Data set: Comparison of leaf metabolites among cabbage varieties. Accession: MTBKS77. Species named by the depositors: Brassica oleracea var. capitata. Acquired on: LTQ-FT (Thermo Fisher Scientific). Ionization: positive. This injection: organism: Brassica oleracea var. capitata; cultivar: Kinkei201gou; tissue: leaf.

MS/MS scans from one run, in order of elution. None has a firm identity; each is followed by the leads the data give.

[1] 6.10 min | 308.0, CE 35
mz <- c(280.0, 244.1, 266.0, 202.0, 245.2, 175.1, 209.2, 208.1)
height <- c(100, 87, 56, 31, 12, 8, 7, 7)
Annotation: Likely inorganic or metal-containing ion. A better scan would help confirm this. (p = 0.78)

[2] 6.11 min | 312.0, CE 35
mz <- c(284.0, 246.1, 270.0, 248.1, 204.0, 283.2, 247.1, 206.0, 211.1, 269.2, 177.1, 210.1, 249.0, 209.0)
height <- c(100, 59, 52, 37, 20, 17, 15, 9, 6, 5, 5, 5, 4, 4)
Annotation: Likely inorganic or metal-containing ion. A better scan would help confirm this. (p = 0.78)

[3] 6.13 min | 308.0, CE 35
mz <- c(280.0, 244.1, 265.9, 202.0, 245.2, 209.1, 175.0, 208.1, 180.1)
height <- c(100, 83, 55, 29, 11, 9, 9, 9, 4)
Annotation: Likely inorganic or metal-containing ion. A better scan would help confirm this. (p = 0.78)

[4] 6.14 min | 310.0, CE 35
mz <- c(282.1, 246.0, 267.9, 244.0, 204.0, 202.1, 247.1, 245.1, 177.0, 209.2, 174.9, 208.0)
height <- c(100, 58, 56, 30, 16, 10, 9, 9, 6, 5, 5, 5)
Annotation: Likely inorganic or metal-containing ion. A better scan would help confirm this. (p = 0.78)

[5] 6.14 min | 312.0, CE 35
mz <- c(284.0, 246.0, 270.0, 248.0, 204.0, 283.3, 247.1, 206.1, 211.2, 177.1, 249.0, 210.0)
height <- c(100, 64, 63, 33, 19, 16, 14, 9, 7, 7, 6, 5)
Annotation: Likely inorganic or metal-containing ion. A better scan would help confirm this. (p = 0.78)

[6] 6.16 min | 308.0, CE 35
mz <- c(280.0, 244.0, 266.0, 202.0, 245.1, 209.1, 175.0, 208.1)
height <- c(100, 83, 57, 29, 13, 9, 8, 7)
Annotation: Likely inorganic or metal-containing ion. A better scan would help confirm this. (p = 0.78)

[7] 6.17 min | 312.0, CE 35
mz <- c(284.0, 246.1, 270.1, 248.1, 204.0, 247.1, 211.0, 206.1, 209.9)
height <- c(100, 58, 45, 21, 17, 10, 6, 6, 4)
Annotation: Likely inorganic or metal-containing ion. A better scan would help confirm this. (p = 0.78)

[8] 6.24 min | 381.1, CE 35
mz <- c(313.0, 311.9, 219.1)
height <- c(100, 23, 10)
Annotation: Tentatively Piclamilast, COc1ccc(C(=O)Nc2c(Cl)cncc2Cl)cc1OC1CCCC1 (C18H18Cl2N2O3, [M+H]+). (p = 0.56).
Chance of each structure for C18H18Cl2N2O3 [M+H]+: Piclamilast, COc1ccc(C(=O)Nc2c(Cl)cncc2Cl)cc1OC1CCCC1: 0.56 | something else: 0.44

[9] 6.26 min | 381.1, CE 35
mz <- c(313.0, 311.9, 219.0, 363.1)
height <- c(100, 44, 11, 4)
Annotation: Likely inorganic or metal-containing ion. A better scan would help confirm this. (p = 0.78)

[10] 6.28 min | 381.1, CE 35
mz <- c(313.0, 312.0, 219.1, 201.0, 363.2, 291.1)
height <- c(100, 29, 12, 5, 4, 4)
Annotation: Likely inorganic or metal-containing ion. A better scan would help confirm this. (p = 0.78)

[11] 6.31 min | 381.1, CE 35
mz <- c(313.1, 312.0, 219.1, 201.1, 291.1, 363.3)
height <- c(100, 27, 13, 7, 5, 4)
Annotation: Likely inorganic or metal-containing ion. A better scan would help confirm this. (p = 0.78)

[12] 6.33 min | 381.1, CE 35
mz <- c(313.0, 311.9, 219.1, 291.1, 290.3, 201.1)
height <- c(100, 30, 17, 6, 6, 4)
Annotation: Likely inorganic or metal-containing ion. (p = 0.80)

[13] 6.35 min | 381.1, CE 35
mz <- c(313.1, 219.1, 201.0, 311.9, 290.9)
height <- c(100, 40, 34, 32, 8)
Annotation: Likely inorganic or metal-containing ion. A better scan would help confirm this. (p = 0.78)

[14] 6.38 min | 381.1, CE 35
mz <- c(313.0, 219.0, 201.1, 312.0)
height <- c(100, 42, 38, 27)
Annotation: Likely inorganic or metal-containing ion. A better scan would help confirm this. (p = 0.78)

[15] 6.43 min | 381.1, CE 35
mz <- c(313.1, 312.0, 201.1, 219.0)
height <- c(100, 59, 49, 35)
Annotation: Likely inorganic or metal-containing ion. A better scan would help confirm this. (p = 0.78)
